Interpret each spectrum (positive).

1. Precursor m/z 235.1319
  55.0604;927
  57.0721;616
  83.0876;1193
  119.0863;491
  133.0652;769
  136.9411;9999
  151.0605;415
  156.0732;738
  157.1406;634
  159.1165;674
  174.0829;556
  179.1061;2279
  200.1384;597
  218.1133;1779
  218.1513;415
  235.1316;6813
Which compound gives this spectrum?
Ion formula probably C14H19O3+. Elutes at 0.4 min.

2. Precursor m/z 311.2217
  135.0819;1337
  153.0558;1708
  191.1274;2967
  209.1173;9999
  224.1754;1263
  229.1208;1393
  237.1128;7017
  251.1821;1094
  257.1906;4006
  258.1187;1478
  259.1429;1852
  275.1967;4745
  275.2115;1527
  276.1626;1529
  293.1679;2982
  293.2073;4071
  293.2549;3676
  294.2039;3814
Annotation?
Ion formula probably C18H31O4+. Elutes at 0.5 min.

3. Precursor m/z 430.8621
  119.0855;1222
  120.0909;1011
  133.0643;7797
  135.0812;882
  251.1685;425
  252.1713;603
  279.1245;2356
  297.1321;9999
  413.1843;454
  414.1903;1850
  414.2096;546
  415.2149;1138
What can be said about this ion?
Low-mass fragments fit 135.0812 C9H11O+, 119.0855 C9H11+. Elutes at 0.6 min.

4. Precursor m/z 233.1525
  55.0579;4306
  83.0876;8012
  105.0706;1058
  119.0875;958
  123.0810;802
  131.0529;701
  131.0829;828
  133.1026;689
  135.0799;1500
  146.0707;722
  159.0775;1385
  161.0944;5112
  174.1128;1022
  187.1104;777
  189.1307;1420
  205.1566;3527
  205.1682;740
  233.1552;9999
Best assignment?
Ion formula probably C15H21O2+. Elutes at 0.7 min.

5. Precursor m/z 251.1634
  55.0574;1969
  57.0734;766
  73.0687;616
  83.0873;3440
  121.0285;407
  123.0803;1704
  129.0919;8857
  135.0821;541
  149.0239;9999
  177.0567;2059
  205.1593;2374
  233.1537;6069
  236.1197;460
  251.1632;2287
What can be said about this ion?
[M+H]+ of C15H22O3, probably Gemfibrozil, Cc1ccc(C)c(OCCCC(C)(C)C(=O)O)c1. Class: Phenol ethers. Elutes at 0.7 min.
Chance of each structure for C15H22O3 [M+H]+: Gemfibrozil, Cc1ccc(C)c(OCCCC(C)(C)C(=O)O)c1, p=0.75; other, p=0.25
Peak formulas, by exact mass: m/z 251.1632 precursor; m/z 233.1537 C15H21O2+ (loss of H2O); m/z 205.1593 C14H21O+ (loss of CH2O2); m/z 129.0919 C7H13O2+ (piece *CCCC(C)(C)C(=O)O); m/z 123.0803 C8H11O+ (piece *Oc1cc(C)ccc1C); m/z 121.0285 C7H5O2+

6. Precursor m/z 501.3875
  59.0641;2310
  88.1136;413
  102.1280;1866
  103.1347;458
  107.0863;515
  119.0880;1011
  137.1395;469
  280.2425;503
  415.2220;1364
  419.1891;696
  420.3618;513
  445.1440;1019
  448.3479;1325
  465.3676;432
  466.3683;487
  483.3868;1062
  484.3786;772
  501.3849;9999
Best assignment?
Losses from the precursor: 2 H2O to 465.3676. Low-mass fragments fit 107.0863 C8H11+, 102.1280 C6H16N+. Elutes at 1.0 min.

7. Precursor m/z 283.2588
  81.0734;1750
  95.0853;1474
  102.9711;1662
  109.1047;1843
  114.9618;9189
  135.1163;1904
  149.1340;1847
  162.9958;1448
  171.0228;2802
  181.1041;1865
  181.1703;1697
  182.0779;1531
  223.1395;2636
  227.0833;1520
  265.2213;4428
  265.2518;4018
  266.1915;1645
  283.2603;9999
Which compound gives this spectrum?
Unknown. Elutes at 1.0 min.

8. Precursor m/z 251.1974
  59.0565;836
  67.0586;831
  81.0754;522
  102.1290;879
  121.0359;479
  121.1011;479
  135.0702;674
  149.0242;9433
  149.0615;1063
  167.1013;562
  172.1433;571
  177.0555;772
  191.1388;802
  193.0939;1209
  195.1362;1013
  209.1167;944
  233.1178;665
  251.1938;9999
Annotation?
Losses from the precursor: C4H8 to 195.1362. Low-mass fragments fit 102.1290 C6H16N+. Elutes at 1.4 min.

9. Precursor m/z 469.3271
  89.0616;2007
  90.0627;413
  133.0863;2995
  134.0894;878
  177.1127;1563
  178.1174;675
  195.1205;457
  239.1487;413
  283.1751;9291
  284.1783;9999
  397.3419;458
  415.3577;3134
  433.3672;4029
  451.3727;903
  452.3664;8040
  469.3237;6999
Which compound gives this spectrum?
Ion formula probably C28H46NaO4+. This spectrum alone may not be enough to confirm it. Elutes at 1.7 min.

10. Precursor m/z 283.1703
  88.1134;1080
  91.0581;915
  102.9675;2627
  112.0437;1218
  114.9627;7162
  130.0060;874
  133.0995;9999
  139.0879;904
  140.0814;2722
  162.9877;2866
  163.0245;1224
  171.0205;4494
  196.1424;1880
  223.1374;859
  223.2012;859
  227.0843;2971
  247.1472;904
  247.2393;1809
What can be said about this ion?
Unknown. Elutes at 1.9 min.

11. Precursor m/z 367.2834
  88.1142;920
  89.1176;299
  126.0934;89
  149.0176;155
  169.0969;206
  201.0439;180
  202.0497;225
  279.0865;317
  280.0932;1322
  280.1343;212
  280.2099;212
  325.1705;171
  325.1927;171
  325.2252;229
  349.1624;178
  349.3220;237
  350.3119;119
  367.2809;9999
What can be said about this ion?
Ion formula probably C20H40NaO4+. Another ion of the same compound would help confirm this. Elutes at 3.0 min.

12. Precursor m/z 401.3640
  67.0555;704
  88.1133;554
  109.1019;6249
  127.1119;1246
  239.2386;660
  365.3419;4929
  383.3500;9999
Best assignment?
Low-mass fragments fit 109.1019 C8H13+, 88.1133 C5H14N+. Elutes at 3.6 min.

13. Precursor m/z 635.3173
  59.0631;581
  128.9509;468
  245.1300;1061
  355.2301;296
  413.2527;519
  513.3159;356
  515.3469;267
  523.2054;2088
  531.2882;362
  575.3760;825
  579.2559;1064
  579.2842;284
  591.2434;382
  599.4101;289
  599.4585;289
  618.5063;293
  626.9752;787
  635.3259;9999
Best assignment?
Losses from the precursor: C4H8 to 579.2559. Elutes at 3.8 min.

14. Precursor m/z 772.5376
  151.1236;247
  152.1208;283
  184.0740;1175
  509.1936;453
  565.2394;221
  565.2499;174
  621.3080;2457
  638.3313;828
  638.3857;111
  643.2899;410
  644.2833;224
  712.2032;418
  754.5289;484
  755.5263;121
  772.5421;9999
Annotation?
Losses from the precursor: H2O to 754.5289. Low-mass fragments fit 151.1236 C9H15N2+. Elutes at 4.7 min.

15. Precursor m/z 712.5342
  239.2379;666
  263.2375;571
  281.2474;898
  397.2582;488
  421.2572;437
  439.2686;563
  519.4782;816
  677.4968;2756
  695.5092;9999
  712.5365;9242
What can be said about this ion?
Losses from the precursor: NH3 to 695.5092, H2O + NH3 to 677.4968. Formula candidates: C40H74NO9+ (score 0.87, explains 88%). The first would be C40H70O9 as [M+NH4]+. If C40H74NO9+: assigned ions: 695.5092 C40H71O9+, 677.4968 C40H69O8+, 519.4782 C34H63O3+, 439.2686 C24H39O7+, 397.2582 C22H37O6+, 281.2474 C18H33O2+, 263.2375 C18H31O+, 239.2379 C16H31O+. Elutes at 5.3 min.

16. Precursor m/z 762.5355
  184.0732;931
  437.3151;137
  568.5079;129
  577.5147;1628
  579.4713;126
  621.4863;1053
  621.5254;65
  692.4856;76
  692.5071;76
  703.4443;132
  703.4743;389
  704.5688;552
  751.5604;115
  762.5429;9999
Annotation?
Ion formula probably C42H78NNaO7P+. Another ion of the same compound would help confirm this. Elutes at 5.9 min.
Peak formulas, by exact mass: m/z 762.5429 precursor; m/z 692.5071 C40H71NO6P+ (loss of C2H7NaO); m/z 437.3151 C24H47NaO3P+

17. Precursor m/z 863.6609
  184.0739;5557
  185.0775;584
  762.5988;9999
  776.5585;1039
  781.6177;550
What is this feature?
Ion formula probably C50H92N2O7P+. Elutes at 7.1 min.
Peak formulas, by exact mass: m/z 776.5585 C45H79NO7P+ (loss of C5H13N); m/z 762.5988 C49H81NO3P+; m/z 184.0739 C5H15NO4P+

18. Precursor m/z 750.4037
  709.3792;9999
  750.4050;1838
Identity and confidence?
Formula candidates: C39H60NO13+ (score 0.08, explains 88%). Elutes at 9.0 min.

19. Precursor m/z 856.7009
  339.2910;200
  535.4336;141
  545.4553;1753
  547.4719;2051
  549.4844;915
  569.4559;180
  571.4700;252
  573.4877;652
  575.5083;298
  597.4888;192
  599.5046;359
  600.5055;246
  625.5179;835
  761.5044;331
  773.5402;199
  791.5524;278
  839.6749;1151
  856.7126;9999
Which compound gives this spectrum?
Ion formula probably C53H94NO7+. Elutes at 9.2 min.
Peak formulas, by exact mass: m/z 856.7126 precursor; m/z 839.6749 C53H91O7+ (loss of NH3); m/z 625.5179 C41H69O4+; m/z 599.5046 C39H67O4+; m/z 597.4888 C39H65O4+; m/z 573.4877 C37H65O4+; m/z 571.4700 C37H63O4+; m/z 569.4559 C37H61O4+; m/z 547.4719 C35H63O4+; m/z 545.4553 C35H61O4+; m/z 535.4336 C33H59O5+; m/z 339.2910 C21H39O3+

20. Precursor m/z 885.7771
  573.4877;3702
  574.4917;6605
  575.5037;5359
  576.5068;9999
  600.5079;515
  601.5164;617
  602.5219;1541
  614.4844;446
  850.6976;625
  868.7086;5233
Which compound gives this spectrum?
Ion formula probably C56H102NO6+. What was isolated is the M+1 isotope of that ion. Elutes at 9.5 min.

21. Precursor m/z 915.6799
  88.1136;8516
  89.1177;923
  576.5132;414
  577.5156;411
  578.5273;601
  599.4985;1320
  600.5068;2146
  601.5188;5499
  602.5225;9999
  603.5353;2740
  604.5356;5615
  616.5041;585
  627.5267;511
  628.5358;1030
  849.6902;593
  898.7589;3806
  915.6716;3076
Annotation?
Ion formula probably C57H96KO6+. Elutes at 9.9 min.
Peak formulas, by exact mass: m/z 628.5358 C43H73K+•; m/z 627.5267 C43H72K+; m/z 604.5356 C41H73K+•; m/z 603.5353 C39H71O4+; m/z 602.5225 C41H71K+•; m/z 601.5188 C39H69O4+; m/z 600.5068 C41H69K+•; m/z 599.4985 C41H68K+; m/z 577.5156 C39H70K+

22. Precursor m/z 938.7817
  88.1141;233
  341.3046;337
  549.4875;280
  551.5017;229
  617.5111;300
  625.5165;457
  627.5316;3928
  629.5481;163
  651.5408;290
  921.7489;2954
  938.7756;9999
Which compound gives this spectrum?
Ion formula probably C59H104NO7+. Elutes at 10.0 min.

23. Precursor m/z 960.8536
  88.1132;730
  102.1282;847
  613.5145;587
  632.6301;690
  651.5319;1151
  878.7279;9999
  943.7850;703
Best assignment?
Low-mass fragments fit 102.1282 C6H16N+, 88.1132 C5H14N+. Elutes at 10.2 min.

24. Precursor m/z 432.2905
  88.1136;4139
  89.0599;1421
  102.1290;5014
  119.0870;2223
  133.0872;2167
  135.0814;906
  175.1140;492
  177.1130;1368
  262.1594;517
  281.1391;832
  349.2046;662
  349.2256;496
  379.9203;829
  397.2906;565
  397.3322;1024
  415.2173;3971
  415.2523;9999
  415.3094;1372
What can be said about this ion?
Low-mass fragments fit 135.0814 C9H11O+, 133.0872 C6H13O3+, 89.0599 C4H9O2+. Often a marker: 133.0872 (polyethylene glycol unit); isomers are possible. Elutes at 11.9 min.

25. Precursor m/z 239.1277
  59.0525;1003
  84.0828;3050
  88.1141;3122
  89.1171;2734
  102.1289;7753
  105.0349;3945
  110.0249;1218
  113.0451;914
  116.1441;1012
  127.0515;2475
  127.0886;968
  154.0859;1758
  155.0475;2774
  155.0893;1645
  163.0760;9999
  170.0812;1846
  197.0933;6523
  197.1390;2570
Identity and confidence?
Low-mass fragments fit 102.1289 C6H16N+. Elutes at 14.5 min.

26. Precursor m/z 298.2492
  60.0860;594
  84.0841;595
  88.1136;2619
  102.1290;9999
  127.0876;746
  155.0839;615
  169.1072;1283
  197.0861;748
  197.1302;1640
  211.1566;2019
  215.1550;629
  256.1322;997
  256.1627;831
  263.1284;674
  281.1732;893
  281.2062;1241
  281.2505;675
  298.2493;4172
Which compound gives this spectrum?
Low-mass fragments fit 127.0876 C6H11N2O+, 102.1290 C6H16N+. Elutes at 17.0 min.

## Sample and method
Organism: Homo sapiens
Sample: treatment: peak exercise; clinical group: scleroderma, low risk of PAH; method: reversed-phase LC-MS, positive mode, QTOF; material: plasma
Title: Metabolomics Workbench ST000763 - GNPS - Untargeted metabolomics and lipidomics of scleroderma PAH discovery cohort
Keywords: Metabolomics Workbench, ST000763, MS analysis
